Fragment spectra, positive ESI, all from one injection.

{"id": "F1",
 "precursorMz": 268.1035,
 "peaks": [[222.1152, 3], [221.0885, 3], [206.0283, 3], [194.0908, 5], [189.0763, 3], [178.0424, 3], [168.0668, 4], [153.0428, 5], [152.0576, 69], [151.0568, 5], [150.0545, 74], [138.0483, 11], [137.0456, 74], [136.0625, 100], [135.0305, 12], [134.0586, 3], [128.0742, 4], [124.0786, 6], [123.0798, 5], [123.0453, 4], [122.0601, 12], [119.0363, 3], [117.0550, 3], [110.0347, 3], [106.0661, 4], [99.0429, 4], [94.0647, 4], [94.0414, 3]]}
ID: Tentatively Adenosine, Nc1ncnc2c1ncn2C1OC(CO)C(O)C1O (C10H13N5O4, [M+H]+). Class: Purine nucleosides. Confidence 0.64. Elutes at 0.4 min.
Peaks: 94.0647 C6H8N+; 106.0661 C7H8N+; 122.0601 C7H8NO+; 135.0305 C5H3N4O+; 136.0625 C5H6N5+; 137.0456 C5H5N4O+; 150.0545 C8H8NO2+; 152.0576 C5H6N5O+; 194.0908 C9H12N3O2+ (CH2N2O2 lost)
Structure candidates for C10H13N5O4 [M+H]+, most likely first: 0.64 Adenosine, Nc1ncnc2c1ncn2C1OC(CO)C(O)C1O; 0.03 2'-Deoxyguanosine, N=c1nc(O)c2ncn(C3CC(O)C(CO)O3)c2[nH]1; 0.33 none of these

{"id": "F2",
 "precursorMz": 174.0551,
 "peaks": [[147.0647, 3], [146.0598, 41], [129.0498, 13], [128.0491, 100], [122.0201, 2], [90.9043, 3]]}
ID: Tentatively 2-quinolinecarboxylic acid, O=C(O)c1ccc2ccccc2n1 (C10H7NO2, [M+H]+). Confidence 0.64. Elutes at 1.5 min.
Peaks: 128.0491 C9H6N+ (CH2O2 lost); 146.0598 C9H8NO+ (CO lost)
Structure candidates for C10H7NO2 [M+H]+, most likely first: 0.64 2-quinolinecarboxylic acid, O=C(O)c1ccc2ccccc2n1; 0.36 none of these

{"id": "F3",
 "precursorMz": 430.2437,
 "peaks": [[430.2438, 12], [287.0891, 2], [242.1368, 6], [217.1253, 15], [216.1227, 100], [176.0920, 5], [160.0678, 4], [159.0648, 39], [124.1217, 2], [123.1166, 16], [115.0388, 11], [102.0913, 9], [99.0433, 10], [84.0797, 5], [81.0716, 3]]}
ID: Likely COC(=O)CCC(=O)OCCN1C(C)(C)CC(OC(=O)CCC(=O)OC)CC1(C)C (C21H35NO8, [M+H]+). Class: Carboxylic acids and derivatives. Confidence 0.78. Elutes at 3.5 min.
Peaks: 84.0797 C5H10N+ tetrahydropyridinium (piperidine type); 99.0433 C5H7O2+; 102.0913 C5H12NO+; 115.0388 C5H7O3+; 123.1166 C9H15+; 159.0648 C7H11O4+; 176.0920 C7H14NO4+; 216.1227 C10H18NO4+; 242.1368 C12H20NO4+; 430.2438 C21H36NO8+ precursor
Structure candidates for C21H35NO8 [M+H]+, most likely first: 0.78 COC(=O)CCC(=O)OCCN1C(C)(C)CC(OC(=O)CCC(=O)OC)CC1(C)C; 0.22 none of these

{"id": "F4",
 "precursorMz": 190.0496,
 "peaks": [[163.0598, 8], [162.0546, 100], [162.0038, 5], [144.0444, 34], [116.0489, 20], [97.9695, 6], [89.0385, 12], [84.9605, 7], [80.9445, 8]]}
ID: [M+H]+ of C10H7NO3; a weak lead is Kynurenic acid, O=C(O)c1cc(=O)c2ccccc2[nH]1 or something close to it. Class: Quinolines and derivatives. Confidence 0.53. Elutes at 1.6 min.
Peaks: 89.0385 C7H5+; 116.0489 C8H6N+ (C2H2O3 lost); 144.0444 C9H6NO+ (CH2O2 lost); 162.0546 C9H8NO2+ (CO lost)
Structure candidates for C10H7NO3 [M+H]+, most likely first: 0.45 Kynurenic acid, O=C(O)c1cc(=O)c2ccccc2[nH]1; 0.05 8-hydroxy-2-quinolinecarboxylic acid, O=C(O)c1ccc2cccc(O)c2n1; 0.50 none of these

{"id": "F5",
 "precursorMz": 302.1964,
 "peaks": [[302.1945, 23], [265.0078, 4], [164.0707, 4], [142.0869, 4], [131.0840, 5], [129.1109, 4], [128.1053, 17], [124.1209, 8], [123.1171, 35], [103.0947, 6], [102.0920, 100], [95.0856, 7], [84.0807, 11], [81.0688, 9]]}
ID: Tentatively CC1(C)CC(OC(=O)CCC(=O)O)CC(C)(C)N1CCO (C15H27NO5, [M+H]+). Confidence 0.65. Elutes at 1.0 min.
Peaks: 81.0688 C6H9+; 84.0807 C5H10N+; 95.0856 C7H11+; 102.0920 C5H12NO+; 123.1171 C9H15+; 131.0840 C10H11+; 302.1945 C15H28NO5+ precursor
Structure candidates for C15H27NO5 [M+H]+, most likely first: 0.65 CC1(C)CC(OC(=O)CCC(=O)O)CC(C)(C)N1CCO; 0.05 CC1(C)CC(O)CC(C)(C)N1CCOC(=O)CCC(=O)O; 0.04 CCON1C(C)(C)CC(OC(=O)CCC(=O)O)CC1(C)C; 0.03 CC(O)N1C(C)(C)CC(OC(=O)CCC(=O)O)CC1(C)C; 0.23 none of these

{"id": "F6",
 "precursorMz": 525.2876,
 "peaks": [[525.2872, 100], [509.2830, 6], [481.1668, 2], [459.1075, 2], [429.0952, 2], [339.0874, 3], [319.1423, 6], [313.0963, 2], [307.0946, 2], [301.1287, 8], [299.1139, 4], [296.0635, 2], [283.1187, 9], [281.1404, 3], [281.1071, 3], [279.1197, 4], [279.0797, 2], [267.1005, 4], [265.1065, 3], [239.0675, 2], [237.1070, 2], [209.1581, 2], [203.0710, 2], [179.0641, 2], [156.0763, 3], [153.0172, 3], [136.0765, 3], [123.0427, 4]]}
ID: Composition C22H46NaO12+; not identified further. Another ion of the same compound would help confirm this. Elutes at 3.3 min.

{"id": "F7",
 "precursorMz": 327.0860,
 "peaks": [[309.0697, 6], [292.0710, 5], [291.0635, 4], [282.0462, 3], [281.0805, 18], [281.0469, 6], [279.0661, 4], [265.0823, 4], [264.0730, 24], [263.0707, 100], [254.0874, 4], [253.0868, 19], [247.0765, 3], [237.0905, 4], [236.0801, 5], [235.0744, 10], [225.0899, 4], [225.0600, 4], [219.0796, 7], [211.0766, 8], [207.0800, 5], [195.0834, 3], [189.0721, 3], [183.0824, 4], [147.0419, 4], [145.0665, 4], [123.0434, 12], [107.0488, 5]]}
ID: C18H15O6+; most likely C18H14O6 as [M+H]+. No structure assigned. Confidence 0.85. Elutes at 3.0 min.
Peaks: 107.0488 C7H7O+; 183.0824 C13H11O+; 207.0800 C15H11O+; 211.0766 C14H11O2+; 219.0796 C16H11O+; 235.0744 C16H11O2+ (C2H4O4 lost); 253.0868 C16H13O3+ (C2H2O3 lost); 263.0707 C17H11O3+ (CH2O2 + H2O lost); 279.0661 C17H11O4+ (CH4O2 lost); 281.0469 C16H9O5+ (C2H6O lost); 281.0805 C17H13O4+ (CH2O2 lost); 291.0635 C18H11O4+ (2 H2O lost)

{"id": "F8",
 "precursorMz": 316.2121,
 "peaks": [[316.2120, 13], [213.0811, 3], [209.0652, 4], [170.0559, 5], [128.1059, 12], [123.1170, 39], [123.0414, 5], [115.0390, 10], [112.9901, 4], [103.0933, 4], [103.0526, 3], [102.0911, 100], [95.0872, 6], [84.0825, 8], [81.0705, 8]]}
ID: C16H30NO5+; most likely C16H29NO5 as [M+H]+. No structure assigned. This scan alone may not settle the call. Confidence 0.85. Elutes at 2.6 min.
Peaks: 81.0705 C6H9+; 84.0825 C5H10N+; 95.0872 C7H11+; 102.0911 C5H12NO+; 115.0390 C5H7O3+; 123.1170 C9H15+; 128.1059 C7H14NO+; 316.2120 C16H30NO5+ precursor
Structure candidates for C16H29NO5 [M+H]+, most likely first: 0.09 COC(=O)CCC(=O)OCCN1C(C)(C)CC(O)CC1(C)C; 0.03 CC1(C)CC(OC(=O)CCCC(=O)O)CC(C)(C)N1CCO (in silico); 0.88 none of these

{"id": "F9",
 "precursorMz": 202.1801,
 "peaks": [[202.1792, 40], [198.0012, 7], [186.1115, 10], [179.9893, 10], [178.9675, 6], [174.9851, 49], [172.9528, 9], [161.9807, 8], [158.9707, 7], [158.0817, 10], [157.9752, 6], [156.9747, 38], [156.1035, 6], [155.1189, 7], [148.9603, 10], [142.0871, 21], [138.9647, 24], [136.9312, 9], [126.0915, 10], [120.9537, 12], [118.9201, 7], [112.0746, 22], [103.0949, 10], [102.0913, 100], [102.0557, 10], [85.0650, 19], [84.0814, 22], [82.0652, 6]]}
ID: Tentatively 4-Hydroxy-1-(2-hydroxyethyl)-2,2,6,6-tetramethylpiperidine, CC1(C)CC(O)CC(C)(C)N1CCO (C11H23NO2, [M+H]+). Some main peaks are unassigned, so the spectrum may be mixed. Elutes at 0.3 min.

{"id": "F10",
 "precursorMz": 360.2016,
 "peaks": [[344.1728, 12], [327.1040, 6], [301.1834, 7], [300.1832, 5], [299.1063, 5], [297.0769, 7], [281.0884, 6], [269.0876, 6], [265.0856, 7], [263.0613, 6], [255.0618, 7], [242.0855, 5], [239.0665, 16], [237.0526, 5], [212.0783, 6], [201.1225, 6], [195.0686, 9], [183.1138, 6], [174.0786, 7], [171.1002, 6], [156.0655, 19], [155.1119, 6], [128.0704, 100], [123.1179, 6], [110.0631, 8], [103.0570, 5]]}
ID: C17H30NO7+; most likely C17H29NO7 as [M+H]+. No structure assigned. This scan alone may not settle the call. Confidence 0.84. Elutes at 3.1 min.
Peaks: 123.1179 C9H15+; 128.0704 C6H10NO2+; 156.0655 C7H10NO3+; 171.1002 C9H15O3+; 212.0783 C6H14NO7+; 300.1832 C15H26NO5+ (C2H4O2 lost); 344.1728 C16H26NO7+ (CH4 lost)

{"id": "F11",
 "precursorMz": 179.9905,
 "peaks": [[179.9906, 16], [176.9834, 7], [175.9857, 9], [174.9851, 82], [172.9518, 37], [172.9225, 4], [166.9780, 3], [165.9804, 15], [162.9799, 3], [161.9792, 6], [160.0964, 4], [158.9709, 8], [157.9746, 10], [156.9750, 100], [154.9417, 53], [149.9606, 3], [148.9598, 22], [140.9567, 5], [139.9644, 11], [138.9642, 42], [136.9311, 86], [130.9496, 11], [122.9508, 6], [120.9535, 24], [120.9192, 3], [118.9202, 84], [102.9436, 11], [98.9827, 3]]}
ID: Reads as inorganic or metal-containing ion. Confidence 0.80. Elutes at 0.2 min.

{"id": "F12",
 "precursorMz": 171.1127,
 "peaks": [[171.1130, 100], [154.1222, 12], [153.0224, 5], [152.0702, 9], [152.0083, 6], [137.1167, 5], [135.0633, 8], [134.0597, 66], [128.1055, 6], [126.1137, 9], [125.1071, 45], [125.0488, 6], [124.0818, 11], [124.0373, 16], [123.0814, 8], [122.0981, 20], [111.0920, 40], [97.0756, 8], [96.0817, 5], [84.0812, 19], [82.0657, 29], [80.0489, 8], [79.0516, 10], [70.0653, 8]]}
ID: C8H15N2O2+; most likely C8H14N2O2 as [M+H]+. No structure assigned. Confidence 0.76. Elutes at 0.3 min.
Peaks: 70.0653 C4H8N+; 80.0489 C5H6N+ (C3H9NO2 lost); 82.0657 C5H8N+ (C3H7NO2 lost); 84.0812 C5H10N+ (C3H5NO2 lost); 96.0817 C6H10N+ (C2H5NO2 lost); 97.0756 C5H9N2+ (C3H6O2 lost); 111.0920 C6H11N2+ (C2H4O2 lost); 125.1071 C7H13N2+ (CH2O2 lost); 128.1055 C7H14NO+ (HNCO lost); 171.1130 C8H15N2O2+ precursor

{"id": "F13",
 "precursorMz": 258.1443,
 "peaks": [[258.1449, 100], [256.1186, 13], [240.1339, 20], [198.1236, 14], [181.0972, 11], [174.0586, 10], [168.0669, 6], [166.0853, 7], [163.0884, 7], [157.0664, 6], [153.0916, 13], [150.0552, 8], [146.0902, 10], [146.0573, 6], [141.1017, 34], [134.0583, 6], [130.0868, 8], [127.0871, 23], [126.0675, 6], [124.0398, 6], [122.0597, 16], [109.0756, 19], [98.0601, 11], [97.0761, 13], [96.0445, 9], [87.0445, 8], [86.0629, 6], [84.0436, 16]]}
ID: Best ion formula, uncertain: C11H20N3O4+. This scan alone may not settle the call. Confidence 0.71. Elutes at 0.4 min.
Peaks: 84.0436 C4H6NO+; 87.0445 C4H7O2+; 96.0445 C5H6NO+; 97.0761 C5H9N2+; 98.0601 C5H8NO+; 109.0756 C6H9N2+; 122.0597 C7H8NO+; 124.0398 C6H6NO2+; 127.0871 C6H11N2O+; 130.0868 C6H12NO2+; 141.1017 C7H13N2O+; 150.0552 C8H8NO2+; 153.0916 C9H13O2+; 166.0853 C9H12NO2+ (C2H8N2O2 lost); 168.0669 C8H10NO3+ (C3H10N2O lost); 181.0972 C9H13N2O2+ (C2H7NO2 lost); 198.1236 C9H16N3O2+ (C2H4O2 lost); 240.1339 C11H18N3O3+ (H2O lost); 258.1449 C11H20N3O4+ precursor

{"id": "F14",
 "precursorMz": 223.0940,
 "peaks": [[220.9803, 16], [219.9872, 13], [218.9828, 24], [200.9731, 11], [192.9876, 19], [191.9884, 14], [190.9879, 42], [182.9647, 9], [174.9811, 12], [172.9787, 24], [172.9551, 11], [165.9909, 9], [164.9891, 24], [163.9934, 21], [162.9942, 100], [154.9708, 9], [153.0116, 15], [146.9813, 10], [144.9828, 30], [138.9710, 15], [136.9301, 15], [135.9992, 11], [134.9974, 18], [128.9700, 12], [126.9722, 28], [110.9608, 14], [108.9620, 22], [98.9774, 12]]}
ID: Best ion formula, uncertain: C10H16NaO4+. Another ion of the same compound would help confirm this. Some main peaks are unassigned, so the spectrum may be mixed. Elutes at 0.2 min.

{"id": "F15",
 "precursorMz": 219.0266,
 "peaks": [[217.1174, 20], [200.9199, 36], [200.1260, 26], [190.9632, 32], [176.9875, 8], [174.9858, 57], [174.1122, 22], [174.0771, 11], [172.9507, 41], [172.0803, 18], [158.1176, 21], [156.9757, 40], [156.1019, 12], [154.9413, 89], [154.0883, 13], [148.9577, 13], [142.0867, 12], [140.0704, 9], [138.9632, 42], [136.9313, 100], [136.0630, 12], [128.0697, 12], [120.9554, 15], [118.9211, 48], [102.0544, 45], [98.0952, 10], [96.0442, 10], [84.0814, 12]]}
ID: Reads as inorganic or metal-containing ion. Confidence 0.80. Elutes at 0.3 min.

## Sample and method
Organism: Ceratotherium simum simum
Instrument: maXis
Study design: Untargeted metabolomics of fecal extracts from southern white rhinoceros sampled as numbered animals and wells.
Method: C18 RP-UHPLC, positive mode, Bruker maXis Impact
Material: feces
Extract: methanol
Data set: SD Zoo - TheWilds - Maxis
Accession: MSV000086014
